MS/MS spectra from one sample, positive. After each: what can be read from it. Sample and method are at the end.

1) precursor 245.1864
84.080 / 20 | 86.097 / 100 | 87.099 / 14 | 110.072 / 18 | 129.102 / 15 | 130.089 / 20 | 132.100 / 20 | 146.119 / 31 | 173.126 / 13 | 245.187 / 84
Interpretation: Ion C12H25N2O3+, likely [M+H]+ of C12H24N2O3; structure open. Confidence 0.82. Eluted at 158 s.
Annotated peaks: 245.187 precursor; 146.119 C7H16NO2+ (loss of C5H9NO); 129.102 C6H13N2O+; 86.097 C5H12N+; 84.080 C5H10N+

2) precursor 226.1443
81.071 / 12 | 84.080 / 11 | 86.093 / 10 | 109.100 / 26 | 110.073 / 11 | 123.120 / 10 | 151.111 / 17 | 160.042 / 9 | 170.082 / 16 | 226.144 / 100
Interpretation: Ion formula probably C12H20NO3+. Confidence 0.84. Eluted at 161 s.
Annotated peaks: 226.144 precursor; 170.082 C8H12NO3+ (loss of C4H8); 151.111 C10H15O+ (loss of C2H5NO2); 109.100 C8H13+; 84.080 C5H10N+; 81.071 C6H9+

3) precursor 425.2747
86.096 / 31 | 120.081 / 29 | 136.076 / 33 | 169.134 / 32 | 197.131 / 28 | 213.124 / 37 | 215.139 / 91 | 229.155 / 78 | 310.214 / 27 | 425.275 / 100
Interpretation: Ion C21H37N4O5+, likely [M+H]+ of C21H36N4O5; structure open. A better scan would help confirm this. Confidence 0.71. Eluted at 161 s.
Annotated peaks: 425.275 precursor; 310.214 C16H28N3O3+; 229.155 C11H21N2O3+; 215.139 C10H19N2O3+; 213.124 C10H17N2O3+; 197.131 C15H17+; 169.134 C9H17N2O+; 136.076 C8H10NO+; 120.081 C8H10N+; 86.096 C5H12N+

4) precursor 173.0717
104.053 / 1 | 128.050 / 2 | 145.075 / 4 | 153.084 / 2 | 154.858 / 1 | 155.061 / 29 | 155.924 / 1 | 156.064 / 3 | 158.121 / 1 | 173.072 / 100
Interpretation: Mass differences fit H2O to 155.061. Candidate ion formulas, none certain: C10H9N2O+ 0.88. Top candidate: [M+H]+ of C10H8N2O. Assuming C10H9N2O+: peaks explained: 155.061 C10H7N2+, 145.075 C9H9N2+, 128.050 C9H6N+. Eluted at 165 s.

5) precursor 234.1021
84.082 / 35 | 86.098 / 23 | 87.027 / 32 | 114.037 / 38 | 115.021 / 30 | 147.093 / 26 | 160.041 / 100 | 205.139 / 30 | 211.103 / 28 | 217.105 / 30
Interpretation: Fragments with one fitting formula: 86.098 C5H12N+, 84.082 C5H10N+. Eluted at 167 s.

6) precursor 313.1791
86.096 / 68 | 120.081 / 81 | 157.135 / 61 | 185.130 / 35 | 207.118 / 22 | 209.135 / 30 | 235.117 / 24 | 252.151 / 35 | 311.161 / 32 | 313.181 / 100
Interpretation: Fragments with one fitting formula: 157.135 C8H17N2O+, 120.081 C8H10N+, 86.096 C5H12N+. Eluted at 168 s.

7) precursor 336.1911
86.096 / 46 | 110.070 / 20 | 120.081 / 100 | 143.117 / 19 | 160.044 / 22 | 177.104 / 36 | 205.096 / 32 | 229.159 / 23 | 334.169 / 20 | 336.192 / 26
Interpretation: Ion formula probably C17H26N3O4+. Confidence 0.59. Eluted at 170 s.
Candidates for C17H25N3O4 [M+H]+, with the chance of each: Phe-Gly-Leu, CC(C)CC(NC(=O)CNC(=O)C(N)Cc1ccccc1)C(=O)O 0.20; Leu-Gly-Phe, CC(C)CC(N)C(=O)NCC(=O)NC(Cc1ccccc1)C(=O)O 0.08; Gly-Leu-Phe, CC(C)CC(NC(=O)CN)C(=O)NC(Cc1ccccc1)C(=O)O 0.06; Gly-Phe-Leu, CC(C)CC(NC(=O)C(Cc1ccccc1)NC(=O)CN)C(=O)O 0.04; Ile-Gly-Phe, CCC(C)C(N)C(=O)NCC(=O)NC(Cc1ccccc1)C(=O)O 0.03; not listed 0.59
Annotated peaks: 336.192 precursor; 229.159 C16H21O+; 205.096 C11H13N2O2+; 177.104 C10H13N2O+; 143.117 C7H15N2O+; 120.081 C8H10N+; 110.070 C5H8N3+; 86.096 C5H12N+

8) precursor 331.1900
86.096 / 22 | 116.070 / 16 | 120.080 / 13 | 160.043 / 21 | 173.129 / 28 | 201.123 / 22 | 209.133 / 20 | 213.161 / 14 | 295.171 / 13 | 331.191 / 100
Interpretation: Mass differences fit 2 H2O to 295.171. Fragments with one fitting formula: 116.070 C5H10NO2+, 86.096 C5H12N+. Eluted at 170 s.

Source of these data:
Species: Mus musculus
MS platform: maXis
Study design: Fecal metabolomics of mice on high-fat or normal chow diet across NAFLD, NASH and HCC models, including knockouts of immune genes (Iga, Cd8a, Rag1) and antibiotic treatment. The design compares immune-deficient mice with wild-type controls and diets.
Run details: antibiotics: ampicillin, vancomycin, neomycin, metronidazole; health: NASH, obesity, HCC,CD8KO, ABX; method: reverse phase C18, ESI positive, maXis Impact HD; time: 11 months; strain: C57Bl/6; treatment: high-fat diet; extract: ethanol-water (9:1); material: feces; genotype: Cd8a knockout
Data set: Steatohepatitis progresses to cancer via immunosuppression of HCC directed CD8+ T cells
